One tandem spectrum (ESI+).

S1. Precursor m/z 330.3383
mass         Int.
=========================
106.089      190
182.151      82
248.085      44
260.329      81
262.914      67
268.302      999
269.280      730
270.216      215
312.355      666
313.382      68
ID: Tentative composition C20H44NO2+. Some main peaks are unassigned, so the spectrum may be mixed. tR 728 s.

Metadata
Sample origin: Homo sapiens
Acquired on: LTQ Orbitrap Velos
Material: cells
Strain: HEK293T
Time: 48 h
Title: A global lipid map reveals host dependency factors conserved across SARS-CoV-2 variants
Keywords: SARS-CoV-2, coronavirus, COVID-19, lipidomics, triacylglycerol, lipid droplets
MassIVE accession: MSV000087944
